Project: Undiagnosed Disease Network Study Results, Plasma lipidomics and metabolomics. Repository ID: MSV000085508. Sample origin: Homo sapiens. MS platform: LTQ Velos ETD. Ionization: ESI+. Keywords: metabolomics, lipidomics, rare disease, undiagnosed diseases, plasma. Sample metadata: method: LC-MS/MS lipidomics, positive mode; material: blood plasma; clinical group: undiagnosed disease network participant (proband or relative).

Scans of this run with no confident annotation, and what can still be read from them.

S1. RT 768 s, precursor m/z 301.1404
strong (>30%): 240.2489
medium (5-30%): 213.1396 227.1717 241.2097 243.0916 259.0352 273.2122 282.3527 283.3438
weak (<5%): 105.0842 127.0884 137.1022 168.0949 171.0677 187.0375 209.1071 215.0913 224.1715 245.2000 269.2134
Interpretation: Ion formula probably C16H22NaO4+. This scan alone may not settle the call. Much of the strong signal is not assigned to this ion.

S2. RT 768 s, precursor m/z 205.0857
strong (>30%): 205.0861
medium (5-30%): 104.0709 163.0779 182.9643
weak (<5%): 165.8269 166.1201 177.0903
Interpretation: Ion formula probably C12H13O3+. This scan alone may not settle the call.

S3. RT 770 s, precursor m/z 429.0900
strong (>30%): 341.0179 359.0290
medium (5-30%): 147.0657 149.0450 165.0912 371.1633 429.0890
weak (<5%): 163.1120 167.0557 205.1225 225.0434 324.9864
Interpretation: Likely siloxane background ion.

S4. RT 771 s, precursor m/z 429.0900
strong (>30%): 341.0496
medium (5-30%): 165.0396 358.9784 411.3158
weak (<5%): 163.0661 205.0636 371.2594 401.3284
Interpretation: Likely siloxane background ion. This scan alone may not settle the call.

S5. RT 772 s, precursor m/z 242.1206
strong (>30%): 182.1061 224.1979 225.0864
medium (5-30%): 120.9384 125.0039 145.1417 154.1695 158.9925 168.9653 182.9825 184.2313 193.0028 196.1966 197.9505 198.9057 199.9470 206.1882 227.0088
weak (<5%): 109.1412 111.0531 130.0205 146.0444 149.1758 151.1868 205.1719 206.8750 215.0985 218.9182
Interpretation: Ion formula probably C12H20NO2S+. This scan alone may not settle the call. Much of the strong signal is not assigned to this ion.

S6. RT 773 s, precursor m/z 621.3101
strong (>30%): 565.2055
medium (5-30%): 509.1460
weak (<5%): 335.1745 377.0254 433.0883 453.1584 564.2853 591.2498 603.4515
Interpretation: Ion formula C33H51O7P2+; adduct and structure open. This scan alone may not settle the call. Much of the strong signal is not assigned to this ion.

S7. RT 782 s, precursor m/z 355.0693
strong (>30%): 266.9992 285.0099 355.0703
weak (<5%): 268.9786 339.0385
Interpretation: Likely siloxane background ion.

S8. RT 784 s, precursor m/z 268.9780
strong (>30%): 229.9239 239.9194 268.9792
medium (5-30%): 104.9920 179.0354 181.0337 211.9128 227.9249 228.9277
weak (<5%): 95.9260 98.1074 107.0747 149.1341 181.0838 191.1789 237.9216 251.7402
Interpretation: Likely inorganic or metal-containing ion.

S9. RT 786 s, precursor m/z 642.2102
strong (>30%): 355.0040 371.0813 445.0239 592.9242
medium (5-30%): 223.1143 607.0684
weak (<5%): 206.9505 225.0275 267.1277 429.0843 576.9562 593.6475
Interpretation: Likely siloxane background ion. This scan alone may not settle the call.

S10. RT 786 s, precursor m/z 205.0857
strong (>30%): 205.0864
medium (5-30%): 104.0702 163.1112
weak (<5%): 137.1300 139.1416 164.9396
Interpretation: Ion formula probably C12H13O3+.

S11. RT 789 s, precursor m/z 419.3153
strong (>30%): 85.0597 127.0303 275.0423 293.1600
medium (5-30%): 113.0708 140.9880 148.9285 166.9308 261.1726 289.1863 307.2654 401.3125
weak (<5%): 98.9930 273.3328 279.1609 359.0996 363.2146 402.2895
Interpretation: Ion formula C26H43O4+; adduct and structure open. This scan alone may not settle the call. Much of the strong signal is not assigned to this ion.

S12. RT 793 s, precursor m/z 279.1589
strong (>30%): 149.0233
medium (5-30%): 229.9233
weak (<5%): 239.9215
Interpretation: C16H23O4+; most likely C16H22O4 as [M+H]+. No structure assigned. Class: Benzene and substituted derivatives.
Fragment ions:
- m/z 149.0233 C8H5O3+
Possible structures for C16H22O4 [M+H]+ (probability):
- Dibutyl phthalate, CCCCOC(=O)c1ccccc1C(=O)OCCCC (0.30)
- Diisobutyl phthalate, CC(C)COC(=O)c1ccccc1C(=O)OCC(C)C (0.08)
- MEHP, CCCCC(CC)COC(=O)c1ccccc1C(=O)O (0.05)
- Octyl hydrogen phthalate, CCCCCCCCOC(=O)c1ccccc1C(=O)O (0.05)
- not listed (0.52)

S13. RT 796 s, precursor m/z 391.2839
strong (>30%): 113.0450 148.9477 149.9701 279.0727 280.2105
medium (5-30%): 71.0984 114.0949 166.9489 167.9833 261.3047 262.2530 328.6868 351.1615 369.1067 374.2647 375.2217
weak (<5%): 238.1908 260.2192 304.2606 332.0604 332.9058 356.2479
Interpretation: Ion formula probably C24H39O4+. This scan alone may not settle the call. Much of the strong signal is not assigned to this ion.

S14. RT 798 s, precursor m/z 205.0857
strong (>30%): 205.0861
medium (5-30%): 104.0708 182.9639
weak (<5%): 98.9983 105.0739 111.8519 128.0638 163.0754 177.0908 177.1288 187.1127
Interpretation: Ion formula probably C12H13O3+. This scan alone may not settle the call.

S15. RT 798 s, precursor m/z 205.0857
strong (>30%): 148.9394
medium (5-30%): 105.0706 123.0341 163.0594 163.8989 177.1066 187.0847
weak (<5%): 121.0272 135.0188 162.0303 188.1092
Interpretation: Ion formula probably C12H13O3+. This scan alone may not settle the call. Much of the strong signal is not assigned to this ion.

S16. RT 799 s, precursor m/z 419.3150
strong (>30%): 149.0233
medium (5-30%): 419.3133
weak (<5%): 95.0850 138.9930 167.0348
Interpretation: C26H43O4+; most likely C26H42O4 as [M+H]+. No structure assigned. Class: Benzene and substituted derivatives.
Fragment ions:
- m/z 149.0233 C8H5O3+
- m/z 419.3133 C26H43O4+ (precursor)
Possible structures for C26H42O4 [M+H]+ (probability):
- Diisononyl phthalate, CC(C)CCCCCCOC(=O)c1ccccc1C(=O)OCCCCCCC(C)C (0.14)
- CCCCC(C)COC(=O)c1ccccc1C(=O)OCCC(C)CC(C)CCCC (0.11)
- Dinonyl phthalate, CCCCCCCCCOC(=O)c1ccccc1C(=O)OCCCCCCCCC (0.08)
- Octyl decyl phthalate, CCCCCCCCCCOC(=O)c1ccccc1C(=O)OCCCCCCCC (0.07)
- 1-O-heptyl 2-O-(9-methyldecyl) benzene-1,2-dicarboxylate, CCCCCCCOC(=O)c1ccccc1C(=O)OCCCCCCCCC(C)C (0.05)
- not listed (0.55)

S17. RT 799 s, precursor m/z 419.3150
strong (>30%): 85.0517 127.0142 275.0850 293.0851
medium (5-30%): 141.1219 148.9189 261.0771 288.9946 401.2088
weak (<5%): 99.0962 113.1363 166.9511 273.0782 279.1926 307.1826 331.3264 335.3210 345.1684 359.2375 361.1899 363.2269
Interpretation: Ion formula C26H43O4+; adduct and structure open. This scan alone may not settle the call. Much of the strong signal is not assigned to this ion.

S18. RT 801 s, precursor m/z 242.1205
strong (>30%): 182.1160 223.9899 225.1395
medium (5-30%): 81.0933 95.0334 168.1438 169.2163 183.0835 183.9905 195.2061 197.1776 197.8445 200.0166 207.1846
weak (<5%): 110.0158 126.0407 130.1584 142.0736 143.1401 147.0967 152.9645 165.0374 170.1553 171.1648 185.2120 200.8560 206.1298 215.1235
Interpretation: Ion formula probably C12H20NO2S+. This scan alone may not settle the call. Much of the strong signal is not assigned to this ion.

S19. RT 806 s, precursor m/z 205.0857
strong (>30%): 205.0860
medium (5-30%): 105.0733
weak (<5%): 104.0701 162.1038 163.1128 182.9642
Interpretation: Ion formula probably C12H13O3+. This scan alone may not settle the call.
